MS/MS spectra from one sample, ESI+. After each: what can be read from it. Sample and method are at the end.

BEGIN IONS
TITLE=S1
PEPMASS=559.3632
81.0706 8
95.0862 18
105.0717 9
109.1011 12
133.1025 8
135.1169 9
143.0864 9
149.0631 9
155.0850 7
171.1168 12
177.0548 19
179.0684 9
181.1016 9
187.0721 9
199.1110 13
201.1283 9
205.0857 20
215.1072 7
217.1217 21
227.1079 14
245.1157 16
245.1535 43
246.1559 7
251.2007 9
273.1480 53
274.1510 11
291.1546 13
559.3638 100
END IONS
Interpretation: Best ion formula, uncertain: C33H51O7+. Observed at 7.3 min.
Peaks:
m/z 559.3638 C33H51O7+ precursor
m/z 273.1480 C17H21O3+
m/z 251.2007 C16H27O2+
m/z 245.1535 C16H21O2+
m/z 217.1217 C14H17O2+
m/z 215.1072 C14H15O2+
m/z 205.0857 C12H13O3+
m/z 201.1283 C14H17O+
m/z 199.1110 C14H15O+
m/z 181.1016 C14H13+
m/z 177.0548 C10H9O3+
m/z 171.1168 C13H15+
m/z 155.0850 C12H11+
m/z 143.0864 C11H11+
m/z 135.1169 C10H15+
m/z 109.1011 C8H13+
m/z 95.0862 C7H11+
m/z 81.0706 C6H9+

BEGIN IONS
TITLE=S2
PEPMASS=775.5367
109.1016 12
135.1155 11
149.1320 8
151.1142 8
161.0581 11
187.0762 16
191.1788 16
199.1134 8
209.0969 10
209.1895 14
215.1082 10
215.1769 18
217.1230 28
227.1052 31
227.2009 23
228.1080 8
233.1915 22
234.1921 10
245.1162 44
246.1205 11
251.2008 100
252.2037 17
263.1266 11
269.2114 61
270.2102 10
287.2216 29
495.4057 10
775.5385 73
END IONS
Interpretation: By mass alone: 149.1320 C11H17+, 109.1016 C8H13+. Observed at 7.7 min.

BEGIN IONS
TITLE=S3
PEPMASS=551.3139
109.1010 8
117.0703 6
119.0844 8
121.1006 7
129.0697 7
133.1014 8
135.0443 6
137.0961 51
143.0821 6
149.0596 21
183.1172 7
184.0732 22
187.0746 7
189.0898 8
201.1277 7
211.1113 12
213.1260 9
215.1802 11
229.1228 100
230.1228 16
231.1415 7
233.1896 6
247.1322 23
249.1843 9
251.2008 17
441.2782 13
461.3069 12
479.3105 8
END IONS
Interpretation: By mass alone: 137.0961 C9H13O+, 133.1014 C10H13+, 129.0697 C10H9+, 117.0703 C9H9+, 109.1010 C8H13+. Observed at 7.8 min.

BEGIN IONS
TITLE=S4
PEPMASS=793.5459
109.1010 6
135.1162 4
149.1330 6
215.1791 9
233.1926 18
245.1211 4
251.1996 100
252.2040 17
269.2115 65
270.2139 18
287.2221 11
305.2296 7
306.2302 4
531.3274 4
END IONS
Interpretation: Best ion formula, uncertain: C45H77O11+. Likely class: Macrolides and analogues. Observed at 7.9 min.
Peaks:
m/z 287.2221 C16H31O4+
m/z 269.2115 C16H29O3+
m/z 251.1996 C16H27O2+
m/z 215.1791 C16H23+
m/z 149.1330 C11H17+
m/z 109.1010 C8H13+

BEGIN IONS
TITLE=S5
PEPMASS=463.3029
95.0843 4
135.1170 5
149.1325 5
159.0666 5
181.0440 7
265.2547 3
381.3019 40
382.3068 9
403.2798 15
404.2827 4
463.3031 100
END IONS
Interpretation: Composition C25H44NaO6+; not identified further. Observed at 9.7 min.

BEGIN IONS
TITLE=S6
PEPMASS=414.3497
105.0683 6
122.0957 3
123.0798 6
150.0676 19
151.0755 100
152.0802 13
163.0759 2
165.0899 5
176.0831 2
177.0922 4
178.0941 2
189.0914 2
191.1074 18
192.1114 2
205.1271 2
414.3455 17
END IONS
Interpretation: By mass alone: 151.0755 C9H11O2+. Formula candidates: C24H49NO2P+ (score 0.13, explains 55%). Observed at 10.5 min.

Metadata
Source given for the study: food metagenome
MS platform: maXis
Run details: setting: solid material, frozen; food category: food_source_complex; extract: ethanol-water (19:1); material: Cacao_nibs; method: C18 reverse phase UHPLC, ESI positive, Bruker maXis impact HD
Project: GFOP - Food - Beverage - Data set 1
